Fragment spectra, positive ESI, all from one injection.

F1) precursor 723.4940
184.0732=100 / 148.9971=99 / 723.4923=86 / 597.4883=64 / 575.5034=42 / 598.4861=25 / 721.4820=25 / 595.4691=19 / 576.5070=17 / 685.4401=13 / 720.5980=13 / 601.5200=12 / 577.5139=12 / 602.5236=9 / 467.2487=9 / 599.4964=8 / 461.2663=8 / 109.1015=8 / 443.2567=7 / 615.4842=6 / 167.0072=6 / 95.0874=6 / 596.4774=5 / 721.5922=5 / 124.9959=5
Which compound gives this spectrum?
Fragments with one fitting formula: 109.1015 C8H13+. Tentative formulas, best first: C39H73NaO8P+ (score 0.38, explains 89%). Retention 11.2 min.

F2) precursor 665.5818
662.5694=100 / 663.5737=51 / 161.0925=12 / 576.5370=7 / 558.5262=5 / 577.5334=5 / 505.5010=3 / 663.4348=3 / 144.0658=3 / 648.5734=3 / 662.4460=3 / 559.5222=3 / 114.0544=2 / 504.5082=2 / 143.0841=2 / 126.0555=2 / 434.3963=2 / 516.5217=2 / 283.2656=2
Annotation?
Reads as inorganic or metal-containing ion. Retention 11.2 min.

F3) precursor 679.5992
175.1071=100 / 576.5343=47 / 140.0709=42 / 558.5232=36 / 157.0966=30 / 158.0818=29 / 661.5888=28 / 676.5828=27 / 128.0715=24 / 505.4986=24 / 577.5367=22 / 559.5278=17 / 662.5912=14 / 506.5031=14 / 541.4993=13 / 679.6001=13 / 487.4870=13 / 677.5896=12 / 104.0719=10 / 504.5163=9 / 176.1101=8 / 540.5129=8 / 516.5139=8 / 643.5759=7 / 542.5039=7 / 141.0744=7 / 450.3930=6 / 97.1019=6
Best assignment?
Losses from the precursor: H2O to 661.5888. Fragments with one fitting formula: 158.0818 C7H12NO3+, 140.0709 C7H10NO2+, 128.0715 C6H10NO2+, 97.1019 C7H13+. Retention 11.3 min.

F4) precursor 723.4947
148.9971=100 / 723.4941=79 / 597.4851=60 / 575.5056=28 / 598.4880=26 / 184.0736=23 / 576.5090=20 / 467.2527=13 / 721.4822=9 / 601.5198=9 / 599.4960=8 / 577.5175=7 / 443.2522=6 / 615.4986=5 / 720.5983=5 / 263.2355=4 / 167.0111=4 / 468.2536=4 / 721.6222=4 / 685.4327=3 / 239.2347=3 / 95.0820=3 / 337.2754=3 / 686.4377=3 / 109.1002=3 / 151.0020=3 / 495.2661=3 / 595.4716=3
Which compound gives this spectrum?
Tentatively CCCCCC=CCC=CCCCCCCCC(=O)OCC(COP(=O)(O)OCC)OC(=O)CCCCCCCCCCCCCCC or a related isomer (C39H73O8P, [M+Na]+). Retention 11.4 min.
Chance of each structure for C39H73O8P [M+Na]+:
0.30 1-palmitoyl-2-linoleoyl-glycero-3-phosphoethanol, CCCCCC=CCC=CCCCCCCCC(=O)OC(COC(=O)CCCCCCCCCCCCCCC)COP(=O)(O)OCC
0.20 CCCCCC=CCC=CCCCCCCCC(=O)OCC(COP(=O)(O)OCC)OC(=O)CCCCCCCCCCCCCCC
0.04 CCCCCC=CCC=CCCCCCCCC(=O)OC(COC(=O)C(C)CCCCCCCCCCCCC)COP(=O)(O)OCC
0.46 not listed
Fragment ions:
148.9971: C2H7NaO4P+
184.0736: C9H12O4+•
263.2355: C16H32NaO+
443.2522: C21H41NaO6P+
467.2527: C23H41NaO6P+
575.5056: C37H67O4+
601.5198: C37H70NaO4+
723.4941: precursor

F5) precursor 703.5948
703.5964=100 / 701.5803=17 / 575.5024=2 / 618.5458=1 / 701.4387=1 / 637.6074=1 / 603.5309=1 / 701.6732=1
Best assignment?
Best ion formula, uncertain: C41H80N2NaO5+. This ion alone may not settle the call. Retention 11.1 min.

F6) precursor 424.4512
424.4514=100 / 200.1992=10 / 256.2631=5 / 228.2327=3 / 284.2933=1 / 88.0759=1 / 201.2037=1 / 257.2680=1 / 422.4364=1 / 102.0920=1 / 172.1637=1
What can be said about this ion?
Fragments with one fitting formula: 102.0920 C5H12NO+, 88.0759 C4H10NO+. Retention 11.4 min.

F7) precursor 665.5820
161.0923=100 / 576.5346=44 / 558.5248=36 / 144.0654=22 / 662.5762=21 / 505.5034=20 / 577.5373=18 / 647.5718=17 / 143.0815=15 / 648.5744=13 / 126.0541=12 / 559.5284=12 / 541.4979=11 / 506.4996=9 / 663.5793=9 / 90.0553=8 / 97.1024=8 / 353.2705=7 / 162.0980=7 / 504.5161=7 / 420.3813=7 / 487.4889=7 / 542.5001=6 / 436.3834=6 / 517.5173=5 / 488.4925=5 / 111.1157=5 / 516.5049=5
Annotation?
Best ion formula, uncertain: C40H77N2O5+. Retention 11.2 min.
Fragment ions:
90.0553: C3H8NO2+
126.0541: C6H8NO2+
143.0815: C6H11N2O2+
144.0654: C6H10NO3+
161.0923: C6H13N2O3+
353.2705: C21H37O4+
487.4889: C34H63O+
504.5161: C34H66NO+
541.4979: C37H65O2+
558.5248: C37H68NO2+
576.5346: C37H70NO3+
647.5718: C40H75N2O4+

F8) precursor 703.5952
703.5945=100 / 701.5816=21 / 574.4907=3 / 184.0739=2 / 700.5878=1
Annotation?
Composition C41H80N2NaO5+; not identified further. This ion alone may not settle the call. Retention 11.1 min.

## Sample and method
Source given for the study: food metagenome
Mass spectrometer: maXis
Study design: Grain, plant, animal-feed and complex food samples from the Global FoodOmics project were profiled by untargeted LC-MS/MS. The design is a survey of many different foods with no intervention.
Run details: food description: green lentils uncooked; extract: ethanol; material: Lentils_dry_cooked_NS_as_to_fat_added_in_cooking; method: C18 RP-UHPLC, positive mode LC-MS/MS, Bruker maXis Impact
Study: GFOP - Food - Plate22 grain complex
